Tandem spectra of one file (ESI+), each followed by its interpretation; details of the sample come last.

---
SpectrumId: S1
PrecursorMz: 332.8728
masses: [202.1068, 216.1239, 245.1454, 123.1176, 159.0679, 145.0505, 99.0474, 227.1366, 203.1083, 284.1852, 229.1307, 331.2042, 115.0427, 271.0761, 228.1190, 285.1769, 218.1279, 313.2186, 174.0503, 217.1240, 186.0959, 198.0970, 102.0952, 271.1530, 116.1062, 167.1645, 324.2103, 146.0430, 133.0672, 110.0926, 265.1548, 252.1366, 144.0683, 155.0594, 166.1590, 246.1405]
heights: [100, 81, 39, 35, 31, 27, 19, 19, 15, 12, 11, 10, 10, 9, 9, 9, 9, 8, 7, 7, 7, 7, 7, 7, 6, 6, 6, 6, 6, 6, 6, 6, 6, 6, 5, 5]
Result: Small ions: 123.1176 C9H15+. No confident formula. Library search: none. RT 4.0 min.

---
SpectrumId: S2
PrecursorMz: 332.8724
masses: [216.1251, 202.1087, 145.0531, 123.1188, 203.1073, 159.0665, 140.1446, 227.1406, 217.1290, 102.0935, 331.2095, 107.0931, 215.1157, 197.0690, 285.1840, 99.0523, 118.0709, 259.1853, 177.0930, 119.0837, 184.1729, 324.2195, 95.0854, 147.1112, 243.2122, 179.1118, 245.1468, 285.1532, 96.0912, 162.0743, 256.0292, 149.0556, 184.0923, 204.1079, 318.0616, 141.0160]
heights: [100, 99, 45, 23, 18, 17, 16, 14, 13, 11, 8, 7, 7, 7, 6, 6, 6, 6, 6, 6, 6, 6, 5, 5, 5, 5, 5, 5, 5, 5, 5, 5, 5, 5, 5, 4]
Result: Small ions: 95.0854 C7H11+. No confident formula. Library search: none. RT 4.1 min.

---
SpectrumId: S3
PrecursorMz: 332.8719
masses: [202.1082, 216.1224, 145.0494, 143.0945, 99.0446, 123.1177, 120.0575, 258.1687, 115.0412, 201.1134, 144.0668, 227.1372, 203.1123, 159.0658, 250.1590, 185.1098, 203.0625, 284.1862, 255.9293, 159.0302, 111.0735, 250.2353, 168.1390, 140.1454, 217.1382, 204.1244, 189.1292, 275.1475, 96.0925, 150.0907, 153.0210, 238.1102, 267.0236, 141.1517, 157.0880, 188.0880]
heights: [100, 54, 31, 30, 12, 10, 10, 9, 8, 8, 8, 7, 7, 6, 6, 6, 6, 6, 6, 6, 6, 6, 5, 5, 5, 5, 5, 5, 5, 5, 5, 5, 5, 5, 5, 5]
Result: Small ions: 123.1177 C9H15+. No confident formula. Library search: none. RT 4.1 min.

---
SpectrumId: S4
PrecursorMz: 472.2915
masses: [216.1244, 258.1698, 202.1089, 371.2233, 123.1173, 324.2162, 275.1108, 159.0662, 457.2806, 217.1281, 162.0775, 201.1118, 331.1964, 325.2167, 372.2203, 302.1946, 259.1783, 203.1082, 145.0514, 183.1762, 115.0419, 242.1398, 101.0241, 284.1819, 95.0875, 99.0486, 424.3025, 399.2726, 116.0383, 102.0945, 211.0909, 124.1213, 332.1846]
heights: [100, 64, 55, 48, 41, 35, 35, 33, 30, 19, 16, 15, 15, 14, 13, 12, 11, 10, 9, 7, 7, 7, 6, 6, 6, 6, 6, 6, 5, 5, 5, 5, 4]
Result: Small ions: 123.1173 C9H15+, 101.0241 C4H5O3+. No confident formula. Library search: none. RT 4.3 min.

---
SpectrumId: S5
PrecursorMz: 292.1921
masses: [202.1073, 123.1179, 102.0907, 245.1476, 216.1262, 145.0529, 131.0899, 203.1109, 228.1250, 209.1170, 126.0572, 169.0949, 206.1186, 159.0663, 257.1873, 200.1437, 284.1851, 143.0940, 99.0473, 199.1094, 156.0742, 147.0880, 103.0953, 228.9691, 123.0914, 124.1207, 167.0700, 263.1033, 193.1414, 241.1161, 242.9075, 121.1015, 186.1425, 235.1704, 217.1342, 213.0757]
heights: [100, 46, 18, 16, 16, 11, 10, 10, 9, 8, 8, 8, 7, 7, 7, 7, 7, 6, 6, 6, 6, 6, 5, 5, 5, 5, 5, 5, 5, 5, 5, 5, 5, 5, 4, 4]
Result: Small ions: 123.1179 C9H15+. No confident formula. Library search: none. RT 4.3 min.

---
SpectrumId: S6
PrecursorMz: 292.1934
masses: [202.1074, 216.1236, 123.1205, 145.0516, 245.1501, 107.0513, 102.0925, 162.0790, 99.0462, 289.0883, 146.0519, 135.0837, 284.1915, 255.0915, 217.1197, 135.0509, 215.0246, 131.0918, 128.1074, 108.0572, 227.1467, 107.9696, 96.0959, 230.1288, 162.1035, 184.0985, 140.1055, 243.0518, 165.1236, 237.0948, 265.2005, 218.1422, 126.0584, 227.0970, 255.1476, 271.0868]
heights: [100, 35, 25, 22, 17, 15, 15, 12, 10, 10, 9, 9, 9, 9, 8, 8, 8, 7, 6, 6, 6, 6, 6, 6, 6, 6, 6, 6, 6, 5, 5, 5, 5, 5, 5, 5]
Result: Small ions: 102.0925 C5H12NO+. No confident formula. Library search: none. RT 4.3 min.

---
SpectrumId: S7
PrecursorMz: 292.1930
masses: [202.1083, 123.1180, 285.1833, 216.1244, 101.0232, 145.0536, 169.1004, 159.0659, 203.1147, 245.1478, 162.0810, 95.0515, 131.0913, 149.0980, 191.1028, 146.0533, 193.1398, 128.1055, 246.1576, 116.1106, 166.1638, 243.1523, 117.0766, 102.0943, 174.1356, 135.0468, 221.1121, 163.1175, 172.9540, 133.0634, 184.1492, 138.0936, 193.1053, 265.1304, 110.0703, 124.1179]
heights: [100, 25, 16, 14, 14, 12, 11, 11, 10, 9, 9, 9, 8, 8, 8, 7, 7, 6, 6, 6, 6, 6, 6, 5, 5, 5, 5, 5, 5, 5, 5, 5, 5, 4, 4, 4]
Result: Small ions: 123.1180 C9H15+. No confident formula. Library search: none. RT 4.4 min.

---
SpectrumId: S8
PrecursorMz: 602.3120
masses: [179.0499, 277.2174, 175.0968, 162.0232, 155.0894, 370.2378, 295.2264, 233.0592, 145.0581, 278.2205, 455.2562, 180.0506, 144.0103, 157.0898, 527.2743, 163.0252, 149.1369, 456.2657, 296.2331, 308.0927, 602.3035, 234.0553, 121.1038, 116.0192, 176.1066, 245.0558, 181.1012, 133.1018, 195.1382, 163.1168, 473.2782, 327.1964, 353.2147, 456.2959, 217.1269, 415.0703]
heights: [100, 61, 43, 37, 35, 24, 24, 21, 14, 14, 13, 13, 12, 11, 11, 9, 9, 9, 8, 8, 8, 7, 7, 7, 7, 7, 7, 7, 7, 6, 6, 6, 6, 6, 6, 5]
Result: C28H48N3O9S+; most likely C28H47N3O9S as [M+H]+. No structure assigned. Class: Carboxylic acids and derivatives. (p = 0.80). RT 4.6 min.
Fragment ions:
133.1018 = C10H13+
155.0894 = C9H15S+
157.0898 = C11H11N+•
162.0232 = C5H8NO3S+
175.0968 = C8H15O4+
176.1066 = C11H14NO+
195.1382 = C12H19O2+
217.1269 = C11H21O2S+
245.0558 = C12H9N2O4+
277.2174 = C18H29O2+
296.2331 = C16H30N3O2+
353.2147 = C20H33O3S+
456.2657 = C20H42NO8S+

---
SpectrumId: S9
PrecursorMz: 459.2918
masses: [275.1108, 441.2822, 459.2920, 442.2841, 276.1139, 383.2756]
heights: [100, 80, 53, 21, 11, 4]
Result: C22H44NaO8+; most likely C22H44O8 as [M+Na]+. No structure assigned. (p = 0.83). RT 4.9 min.
Fragment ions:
275.1108 = C10H20NaO7+
383.2756 = C20H40NaO5+ (C2H4O3 lost)
441.2822 = C22H42NaO7+ (H2O lost)
459.2920 = C22H44NaO8+ (precursor)

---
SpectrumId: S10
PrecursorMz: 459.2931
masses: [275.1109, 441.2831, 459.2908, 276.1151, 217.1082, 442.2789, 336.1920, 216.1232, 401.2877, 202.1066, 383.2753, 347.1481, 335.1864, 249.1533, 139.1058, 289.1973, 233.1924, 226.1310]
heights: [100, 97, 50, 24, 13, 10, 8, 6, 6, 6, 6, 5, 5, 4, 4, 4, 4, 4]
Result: Losses from the precursor: H2O to 441.2831. Ranked ion formulas (unconfirmed): C23H40N4NaO4+, score 0.20. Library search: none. RT 5.0 min.

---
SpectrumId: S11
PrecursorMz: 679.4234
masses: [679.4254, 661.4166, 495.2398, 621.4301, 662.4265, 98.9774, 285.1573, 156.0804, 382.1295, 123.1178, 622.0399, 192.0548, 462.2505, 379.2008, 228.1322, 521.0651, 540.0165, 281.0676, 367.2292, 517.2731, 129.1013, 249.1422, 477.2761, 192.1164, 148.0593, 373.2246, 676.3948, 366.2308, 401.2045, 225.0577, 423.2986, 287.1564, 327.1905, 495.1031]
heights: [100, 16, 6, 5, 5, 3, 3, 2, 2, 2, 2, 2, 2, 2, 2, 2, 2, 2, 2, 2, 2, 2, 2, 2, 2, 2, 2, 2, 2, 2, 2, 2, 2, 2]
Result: Losses from the precursor: H2O to 661.4166. Small ions: 123.1178 C9H15+. No confident formula. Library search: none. RT 5.0 min.

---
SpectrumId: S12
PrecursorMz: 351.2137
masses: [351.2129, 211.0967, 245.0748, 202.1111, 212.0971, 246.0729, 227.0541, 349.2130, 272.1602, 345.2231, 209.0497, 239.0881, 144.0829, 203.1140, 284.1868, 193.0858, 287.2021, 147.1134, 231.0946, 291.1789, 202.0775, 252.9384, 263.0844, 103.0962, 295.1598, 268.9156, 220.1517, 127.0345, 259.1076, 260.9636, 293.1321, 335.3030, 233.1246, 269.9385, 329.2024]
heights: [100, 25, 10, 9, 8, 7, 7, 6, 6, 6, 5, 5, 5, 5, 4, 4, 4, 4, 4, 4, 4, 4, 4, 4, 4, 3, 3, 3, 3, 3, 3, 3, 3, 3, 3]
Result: Composition C18H32NaO5+; not identified further. A better scan would help confirm this. RT 5.2 min.

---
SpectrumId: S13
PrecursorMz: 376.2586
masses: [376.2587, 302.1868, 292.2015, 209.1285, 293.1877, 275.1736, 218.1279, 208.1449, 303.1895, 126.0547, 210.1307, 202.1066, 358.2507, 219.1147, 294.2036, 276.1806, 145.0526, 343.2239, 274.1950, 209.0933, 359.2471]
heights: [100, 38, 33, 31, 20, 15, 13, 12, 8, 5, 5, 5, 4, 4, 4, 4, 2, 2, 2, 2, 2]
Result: Tentatively CC(C)(C)C(=O)Nc1cc(NC(=O)C(C)(C)C)cc(NC(=O)C(C)(C)C)c1 (C21H33N3O3, [M+H]+). Class: Benzene and substituted derivatives. (p = 0.69). RT 5.2 min.
Fragment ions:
126.0547 = C6H8NO2+
208.1449 = C11H18N3O+
209.0933 = C10H13N2O3+
209.1285 = C11H17N2O2+
219.1147 = C12H15N2O2+
292.2015 = C16H26N3O2+ (C5H8O lost)
293.1877 = C16H25N2O3+ (C5H9N lost)
302.1868 = C17H24N3O2+ (C4H10O lost)
358.2507 = C21H32N3O2+ (H2O lost)
376.2587 = C21H34N3O3+ (precursor)
Chance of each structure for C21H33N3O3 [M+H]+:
CC(C)(C)C(=O)Nc1cc(NC(=O)C(C)(C)C)cc(NC(=O)C(C)(C)C)c1: 69%
other: 31%

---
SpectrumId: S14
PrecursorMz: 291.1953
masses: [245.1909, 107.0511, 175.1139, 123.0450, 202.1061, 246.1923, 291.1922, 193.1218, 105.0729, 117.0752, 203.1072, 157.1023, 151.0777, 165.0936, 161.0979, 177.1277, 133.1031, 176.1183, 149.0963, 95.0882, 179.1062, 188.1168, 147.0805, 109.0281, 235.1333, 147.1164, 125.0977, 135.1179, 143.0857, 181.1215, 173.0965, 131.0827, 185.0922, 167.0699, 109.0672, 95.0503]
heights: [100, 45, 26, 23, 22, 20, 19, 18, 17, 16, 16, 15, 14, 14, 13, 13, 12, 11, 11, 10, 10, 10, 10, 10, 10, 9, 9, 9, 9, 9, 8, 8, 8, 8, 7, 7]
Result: Composition C18H27O3+; not identified further. A better scan would help confirm this. RT 5.5 min.

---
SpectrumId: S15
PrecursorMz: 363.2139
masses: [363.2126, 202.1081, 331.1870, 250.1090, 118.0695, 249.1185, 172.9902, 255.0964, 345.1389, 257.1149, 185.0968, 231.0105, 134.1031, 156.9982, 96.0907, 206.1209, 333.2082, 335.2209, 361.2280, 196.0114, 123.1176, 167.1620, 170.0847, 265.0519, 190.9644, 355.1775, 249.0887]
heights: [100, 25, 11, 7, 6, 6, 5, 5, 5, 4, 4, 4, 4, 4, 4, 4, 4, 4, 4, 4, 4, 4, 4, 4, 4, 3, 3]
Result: Tentative composition C19H32NaO5+. A better scan would help confirm this. RT 5.5 min.

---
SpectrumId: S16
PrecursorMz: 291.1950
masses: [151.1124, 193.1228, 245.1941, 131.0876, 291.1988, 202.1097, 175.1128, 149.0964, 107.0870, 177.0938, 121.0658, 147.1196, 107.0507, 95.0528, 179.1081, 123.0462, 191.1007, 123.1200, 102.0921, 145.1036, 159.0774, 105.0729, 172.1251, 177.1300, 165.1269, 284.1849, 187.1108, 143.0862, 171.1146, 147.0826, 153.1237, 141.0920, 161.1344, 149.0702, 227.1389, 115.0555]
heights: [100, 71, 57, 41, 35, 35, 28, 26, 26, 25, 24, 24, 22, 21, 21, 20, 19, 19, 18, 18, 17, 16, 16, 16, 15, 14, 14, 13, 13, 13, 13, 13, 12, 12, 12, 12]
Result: Composition C18H27O3+; not identified further. A better scan would help confirm this. Some main peaks are unassigned, so the spectrum may be mixed. RT 5.5 min.

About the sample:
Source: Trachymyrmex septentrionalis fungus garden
MS platform: maXis
Extract: dichloromethane:methanol 2:1
Method: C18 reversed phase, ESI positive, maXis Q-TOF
Material: fungus garden
Project: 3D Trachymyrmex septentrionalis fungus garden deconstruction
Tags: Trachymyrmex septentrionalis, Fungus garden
